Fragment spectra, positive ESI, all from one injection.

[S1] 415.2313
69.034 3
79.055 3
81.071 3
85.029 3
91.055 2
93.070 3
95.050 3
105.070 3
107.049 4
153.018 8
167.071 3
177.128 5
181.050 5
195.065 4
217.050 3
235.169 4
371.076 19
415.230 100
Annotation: Mass differences fit C6H12O6 to 235.169. Fragments with one fitting formula: 167.071 C9H11O3+, 107.049 C7H7O+, 105.070 C8H9+, 95.050 C6H7O+. Formula: undetermined. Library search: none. Collision energy 27.5.

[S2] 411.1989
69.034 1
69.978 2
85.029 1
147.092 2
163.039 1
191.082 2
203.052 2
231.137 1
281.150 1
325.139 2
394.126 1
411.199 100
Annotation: Mass differences fit C6H12O6 to 231.137. Fragments with one fitting formula: 147.092 C9H11N2+. Formula: undetermined. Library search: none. Collision energy 27.5.

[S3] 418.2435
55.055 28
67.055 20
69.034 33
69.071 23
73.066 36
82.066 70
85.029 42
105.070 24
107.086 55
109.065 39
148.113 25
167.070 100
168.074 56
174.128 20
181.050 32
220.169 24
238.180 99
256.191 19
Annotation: Ion formula probably C20H36NO8+. Collision energy 27.5.
Peak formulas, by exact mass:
256.191 C14H26NO3+
238.180 C14H24NO2+
220.169 C14H22NO+
181.050 C9H9O4+
174.128 C12H16N+
167.070 C9H11O3+
148.113 C10H14N+
109.065 C7H9O+
107.086 C8H11+
105.070 C8H9+
85.029 C4H5O2+
82.066 C5H8N+
73.066 C4H9O+
69.071 C5H9+
69.034 C4H5O+
67.055 C5H7+
55.055 C4H7+

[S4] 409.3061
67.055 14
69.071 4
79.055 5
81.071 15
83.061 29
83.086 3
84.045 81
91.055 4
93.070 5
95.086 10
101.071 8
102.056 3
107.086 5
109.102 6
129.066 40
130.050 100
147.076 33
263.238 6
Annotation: Tentatively the lipid FA 18:2 amide of glutamine (C23H40N2O4, [M+H]+). Collision energy 27.5.
Peak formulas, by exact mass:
263.238 C18H31O+
147.076 C5H11N2O3+
130.050 C5H8NO3+
129.066 C5H9N2O2+
109.102 C8H13+
107.086 C8H11+
101.071 C4H9N2O+
95.086 C7H11+
93.070 C7H9+
84.045 C4H6NO+
83.061 C4H7N2+
81.071 C6H9+
79.055 C6H7+
69.071 C5H9+
67.055 C5H7+

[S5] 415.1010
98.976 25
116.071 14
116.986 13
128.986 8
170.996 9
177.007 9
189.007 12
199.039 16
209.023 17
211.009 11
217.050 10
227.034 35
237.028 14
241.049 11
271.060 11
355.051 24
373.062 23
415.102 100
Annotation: Fragments with one fitting formula: 116.071 C5H10NO2+. Formula: undetermined. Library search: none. Collision energy 27.5.

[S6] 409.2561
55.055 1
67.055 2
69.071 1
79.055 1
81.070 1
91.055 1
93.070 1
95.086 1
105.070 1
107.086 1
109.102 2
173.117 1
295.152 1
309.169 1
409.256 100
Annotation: C21H38NaO6+; most likely C21H38O6 as [M+Na]+. No structure assigned. Collision energy 27.5.
Peak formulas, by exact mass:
409.256 C21H38NaO6+ (precursor)
295.152 C14H24NaO5+
173.117 C9H17O3+
109.102 C8H13+
107.086 C8H11+
105.070 C8H9+
95.086 C7H11+
93.070 C7H9+
91.055 C7H7+
81.070 C6H9+
79.055 C6H7+
69.071 C5H9+
67.055 C5H7+
55.055 C4H7+

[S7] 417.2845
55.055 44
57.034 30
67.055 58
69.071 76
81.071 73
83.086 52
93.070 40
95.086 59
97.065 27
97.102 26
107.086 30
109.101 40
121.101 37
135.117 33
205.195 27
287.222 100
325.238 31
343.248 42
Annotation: Ion formula probably C22H41O7+. Collision energy 27.5.
Peak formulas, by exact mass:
343.248 C19H35O5+ (loss of C3H6O2)
325.238 C19H33O4+ (loss of C3H8O3)
287.222 C16H31O4+
205.195 C15H25+
135.117 C10H15+
121.101 C9H13+
109.101 C8H13+
107.086 C8H11+
97.102 C7H13+
97.065 C6H9O+
95.086 C7H11+
93.070 C7H9+
83.086 C6H11+
81.071 C6H9+
69.071 C5H9+
67.055 C5H7+
57.034 C3H5O+
55.055 C4H7+

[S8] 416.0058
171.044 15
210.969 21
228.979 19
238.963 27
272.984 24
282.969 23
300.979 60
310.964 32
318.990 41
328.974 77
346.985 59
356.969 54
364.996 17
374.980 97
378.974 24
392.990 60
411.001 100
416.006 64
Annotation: Reads as inorganic or metal-containing ion. Collision energy 27.5.

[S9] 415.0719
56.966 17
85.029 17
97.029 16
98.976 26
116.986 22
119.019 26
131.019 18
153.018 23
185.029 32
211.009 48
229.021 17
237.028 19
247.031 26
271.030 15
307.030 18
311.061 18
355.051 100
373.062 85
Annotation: Mass differences fit C2H2O to 373.062, C2H4O2 to 355.051. Fragments with one fitting formula: 97.029 C5H5O2+. Formula: undetermined. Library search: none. Collision energy 27.5.

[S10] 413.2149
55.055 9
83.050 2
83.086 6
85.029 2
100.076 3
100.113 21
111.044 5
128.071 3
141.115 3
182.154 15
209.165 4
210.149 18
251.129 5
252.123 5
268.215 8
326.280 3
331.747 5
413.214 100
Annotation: Fragments with one fitting formula: 128.071 C6H10NO2+, 111.044 C6H7O2+, 100.113 C6H14N+, 100.076 C5H10NO+. Formula: undetermined. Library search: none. Collision energy 27.5.

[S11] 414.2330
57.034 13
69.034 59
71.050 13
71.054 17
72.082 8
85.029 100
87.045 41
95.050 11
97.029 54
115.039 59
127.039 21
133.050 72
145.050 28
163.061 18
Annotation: [M+NH4]+ of C17H32O10; a weak lead is hexyl 6-O-pentopyranosylhexopyranoside, CCCCCCOC1OC(COC2OCC(O)C(O)C2O)C(O)C(O)C1O or something close to it. Likely class: Fatty Acyls. Collision energy 27.5.
Peak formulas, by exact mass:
163.061 C6H11O5+
145.050 C6H9O4+
133.050 C5H9O4+
127.039 C6H7O3+
115.039 C5H7O3+
97.029 C5H5O2+
95.050 C6H7O+
87.045 C4H7O2+
85.029 C4H5O2+
69.034 C4H5O+
57.034 C3H5O+
Possible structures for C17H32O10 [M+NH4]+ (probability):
hexyl 6-O-pentopyranosylhexopyranoside, CCCCCCOC1OC(COC2OCC(O)C(O)C2O)C(O)C(O)C1O 59%
1-Hexanol arabinosylglucoside, CCCCCCOC1OC(COC2OC(CO)C(O)C2O)C(O)C(O)C1O 3%
other 38%

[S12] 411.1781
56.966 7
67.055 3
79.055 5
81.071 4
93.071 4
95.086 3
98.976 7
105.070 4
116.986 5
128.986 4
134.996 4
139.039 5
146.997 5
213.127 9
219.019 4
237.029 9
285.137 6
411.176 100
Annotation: Ion formula probably C22H28NaO6+. Collision energy 27.5.

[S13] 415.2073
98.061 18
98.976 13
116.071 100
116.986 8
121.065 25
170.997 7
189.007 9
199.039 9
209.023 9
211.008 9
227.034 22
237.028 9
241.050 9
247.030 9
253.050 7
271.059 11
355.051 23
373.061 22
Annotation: Fragments with one fitting formula: 121.065 C8H9O+, 116.071 C5H10NO2+. Candidate ion formulas, none certain: C19H31N2O8+ 0.10. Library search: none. Collision energy 27.5.

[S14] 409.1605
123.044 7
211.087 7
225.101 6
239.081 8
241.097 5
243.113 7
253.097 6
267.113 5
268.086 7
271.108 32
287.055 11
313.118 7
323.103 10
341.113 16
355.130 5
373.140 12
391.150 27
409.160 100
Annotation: Ion formula probably C19H25N2O8+. Collision energy 27.5.
Peak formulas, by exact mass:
409.160 C19H25N2O8+ (precursor)
391.150 C19H23N2O7+ (loss of H2O)
373.140 C19H21N2O6+ (loss of 2 H2O)
355.130 C19H19N2O5+ (loss of 3 H2O)
341.113 C18H17N2O5+ (loss of CH8O3)
323.103 C18H15N2O4+ (loss of CH10O4)
313.118 C17H17N2O4+ (loss of C2H8O4)
271.108 C15H15N2O3+
267.113 C16H15N2O2+
243.113 C14H15N2O2+
241.097 C14H13N2O2+
211.087 C13H11N2O+
123.044 C7H7O2+

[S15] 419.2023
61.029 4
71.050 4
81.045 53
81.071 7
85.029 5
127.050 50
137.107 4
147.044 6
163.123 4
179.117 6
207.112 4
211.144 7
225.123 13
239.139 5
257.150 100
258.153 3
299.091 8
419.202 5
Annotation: C18H31N2O9+; most likely C18H30N2O9 as [M+H]+. No structure assigned. Collision energy 27.5.
Peak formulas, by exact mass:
419.202 C18H31N2O9+ (precursor)
257.150 C12H21N2O4+
239.139 C12H19N2O3+
225.123 C11H17N2O3+
211.144 C11H19N2O2+
207.112 C11H15N2O2+
179.117 C10H15N2O+
163.123 C10H15N2+
147.044 C9H7O2+
137.107 C8H13N2+
127.050 C5H7N2O2+
85.029 C4H5O2+
81.071 C6H9+
81.045 C4H5N2+
61.029 C2H5O2+

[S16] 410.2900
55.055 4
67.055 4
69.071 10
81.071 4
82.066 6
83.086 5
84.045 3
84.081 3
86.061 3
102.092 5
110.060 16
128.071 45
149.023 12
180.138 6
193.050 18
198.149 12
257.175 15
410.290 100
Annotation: Ion formula probably C23H40NO5+. Collision energy 27.5.
Peak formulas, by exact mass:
410.290 C23H40NO5+ (precursor)
257.175 C14H25O4+
198.149 C11H20NO2+
193.050 C10H9O4+
180.138 C11H18NO+
149.023 C8H5O3+
128.071 C6H10NO2+
110.060 C6H8NO+
102.092 C5H12NO+
86.061 C4H8NO+
84.081 C5H10N+
84.045 C4H6NO+
83.086 C6H11+
82.066 C5H8N+
81.071 C6H9+
69.071 C5H9+
67.055 C5H7+
55.055 C4H7+

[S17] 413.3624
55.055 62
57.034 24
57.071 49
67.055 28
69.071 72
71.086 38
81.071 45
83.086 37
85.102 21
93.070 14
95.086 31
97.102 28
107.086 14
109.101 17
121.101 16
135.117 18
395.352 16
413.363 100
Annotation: Composition C25H49O4+; not identified further. Collision energy 27.5.
Peak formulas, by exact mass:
413.363 C25H49O4+ (precursor)
395.352 C25H47O3+ (loss of H2O)
135.117 C10H15+
121.101 C9H13+
109.101 C8H13+
107.086 C8H11+
97.102 C7H13+
95.086 C7H11+
93.070 C7H9+
85.102 C6H13+
83.086 C6H11+
81.071 C6H9+
71.086 C5H11+
69.071 C5H9+
67.055 C5H7+
57.071 C4H9+
57.034 C3H5O+
55.055 C4H7+

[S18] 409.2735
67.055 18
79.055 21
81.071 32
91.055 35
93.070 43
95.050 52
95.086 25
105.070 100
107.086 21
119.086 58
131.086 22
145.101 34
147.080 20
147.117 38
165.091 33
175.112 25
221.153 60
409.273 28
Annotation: C27H37O3+; most likely C27H36O3 as [M+H]+. No structure assigned. Collision energy 27.5.
Peak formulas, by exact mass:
409.273 C27H37O3+ (precursor)
221.153 C14H21O2+
175.112 C12H15O+
165.091 C10H13O2+
147.117 C11H15+
147.080 C10H11O+
145.101 C11H13+
131.086 C10H11+
119.086 C9H11+
107.086 C8H11+
105.070 C8H9+
95.086 C7H11+
95.050 C6H7O+
93.070 C7H9+
91.055 C7H7+
81.071 C6H9+
79.055 C6H7+
67.055 C5H7+
Possible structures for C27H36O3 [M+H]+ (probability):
Apo-10'-violaxanthal, CC(C=CC=O)=CC=CC=C(C)C=CC=C(C)C=CC12OC1(C)CC(O)CC2(C)C 23%
CC(C=CC=O)=CC=CC=C(C)C=CC=C(C)C1C=C2C(C)(C)CC(O)CC2(C)O1 (in silico) 5%
CC(=O)CCCC(C)(C)C(=O)C=CC(C)=CC=CC(C)=CC=CC=C(C)C=CC=O 3%
other 69%

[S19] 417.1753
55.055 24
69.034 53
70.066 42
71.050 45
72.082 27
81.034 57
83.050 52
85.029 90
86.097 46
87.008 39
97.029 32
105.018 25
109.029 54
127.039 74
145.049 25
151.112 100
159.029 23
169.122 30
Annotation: Fragments with one fitting formula: 169.122 C10H17O2+, 159.029 C6H7O5+, 151.112 C10H15O+, 145.049 C6H9O4+, 127.039 C6H7O3+, 109.029 C6H5O2+, 105.018 C3H5O4+. Formula: undetermined. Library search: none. Collision energy 27.5.

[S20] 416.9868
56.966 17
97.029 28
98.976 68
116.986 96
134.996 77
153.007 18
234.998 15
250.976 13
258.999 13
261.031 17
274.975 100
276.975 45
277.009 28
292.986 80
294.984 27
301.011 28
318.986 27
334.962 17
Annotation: Likely calcium adduct ion: CaC15H9N2O10+. Collision energy 27.5.

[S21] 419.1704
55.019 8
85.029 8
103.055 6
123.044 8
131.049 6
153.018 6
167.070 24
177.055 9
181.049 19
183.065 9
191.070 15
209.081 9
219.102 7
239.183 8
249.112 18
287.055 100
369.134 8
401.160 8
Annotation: [M+H]+ of C22H26O8; a weak lead is syringaresinol, COc1cc(C2OCC3C(c4cc(OC)c(O)c(OC)c4)OCC23)cc(OC)c1O or something close to it. Collision energy 27.5.
Peak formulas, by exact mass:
401.160 C22H25O7+ (loss of H2O)
369.134 C21H21O6+ (loss of CH6O2)
287.055 C15H11O6+
249.112 C14H17O4+
219.102 C13H15O3+
209.081 C11H13O4+
191.070 C11H11O3+
183.065 C9H11O4+
181.049 C9H9O4+
177.055 C10H9O3+
167.070 C9H11O3+
153.018 C7H5O4+
131.049 C9H7O+
123.044 C7H7O2+
103.055 C8H7+
85.029 C4H5O2+
55.019 C3H3O+
Possible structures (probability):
syringaresinol, COc1cc(C2OCC3C(c4cc(OC)c(O)c(OC)c4)OCC23)cc(OC)c1O as [M+H]+ 25%
COc1cc(C2OC(c3cc(OC)c(O)c(OC)c3)C(CO)C2CO)cc(OC)c1O as [M+H-H2O]+ 3%
other 72%

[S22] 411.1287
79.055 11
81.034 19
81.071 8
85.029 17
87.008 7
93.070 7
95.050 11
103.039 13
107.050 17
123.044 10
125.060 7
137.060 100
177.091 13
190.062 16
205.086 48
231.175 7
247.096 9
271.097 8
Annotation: Ion formula probably C19H23O10+. Collision energy 27.5.
Peak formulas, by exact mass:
271.097 C16H15O4+
247.096 C14H15O4+
205.086 C12H13O3+
190.062 C11H10O3+•
177.091 C11H13O2+
137.060 C8H9O2+
125.060 C7H9O2+
123.044 C7H7O2+
107.050 C7H7O+
103.039 C4H7O3+
95.050 C6H7O+
93.070 C7H9+
87.008 C3H3O3+
85.029 C4H5O2+
81.071 C6H9+
81.034 C5H5O+
79.055 C6H7+

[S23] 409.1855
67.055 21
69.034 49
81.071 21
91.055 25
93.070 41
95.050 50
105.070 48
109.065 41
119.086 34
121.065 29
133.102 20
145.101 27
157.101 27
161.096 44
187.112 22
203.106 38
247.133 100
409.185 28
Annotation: Mass differences fit C6H10O5 to 247.133. Fragments with one fitting formula: 161.096 C11H13O+, 157.101 C12H13+, 145.101 C11H13+, 133.102 C10H13+, 121.065 C8H9O+, 119.086 C9H11+, 109.065 C7H9O+, 105.070 C8H9+, 95.050 C6H7O+, 93.070 C7H9+. Formula: undetermined. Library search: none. Collision energy 27.5.

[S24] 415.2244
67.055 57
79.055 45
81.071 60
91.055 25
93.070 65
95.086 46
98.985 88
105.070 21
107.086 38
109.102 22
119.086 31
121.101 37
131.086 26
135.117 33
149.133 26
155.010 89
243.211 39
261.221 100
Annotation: Candidate ion formulas, none certain: C21H36O6P+ 0.71; C26H32NaO3+ 0.10. The first would be C21H35O6P as [M+H]+. Under C21H36O6P+: main product ions: 261.221 C18H29O+, 243.211 C18H27+, 155.010 C3H8O5P+, 149.133 C11H17+, 135.117 C10H15+, 131.086 C10H11+, 121.101 C9H13+, 119.086 C9H11+, 109.102 C8H13+, 107.086 C8H11+, 105.070 C8H9+, 98.985 H4O4P+, 95.086 C7H11+, 93.070 C7H9+, 91.055 C7H7+, 81.071 C6H9+, 79.055 C6H7+, 67.055 C5H7+. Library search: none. Collision energy 27.5.

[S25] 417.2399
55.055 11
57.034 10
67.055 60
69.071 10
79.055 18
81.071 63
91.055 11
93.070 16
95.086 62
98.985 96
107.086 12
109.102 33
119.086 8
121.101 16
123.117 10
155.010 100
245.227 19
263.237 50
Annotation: Ion formula probably C21H38O6P+. Collision energy 27.5.
Peak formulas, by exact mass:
263.237 C18H31O+
245.227 C18H29+
155.010 C3H8O5P+
123.117 C9H15+
121.101 C9H13+
119.086 C9H11+
109.102 C8H13+
107.086 C8H11+
98.985 H4O4P+
95.086 C7H11+
93.070 C7H9+
91.055 C7H7+
81.071 C6H9+
79.055 C6H7+
69.071 C5H9+
67.055 C5H7+
57.034 C3H5O+
55.055 C4H7+
Possible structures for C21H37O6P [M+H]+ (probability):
CPA(18:2(9Z,12Z)/0:0), CCCCCC=CCC=CCCCCCCCC(=O)OCC1COP(=O)(O)O1 43%
other 57%

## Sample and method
Source given for the study: Indigofera bungeana
Mass spectrometer: Q Exactive
Data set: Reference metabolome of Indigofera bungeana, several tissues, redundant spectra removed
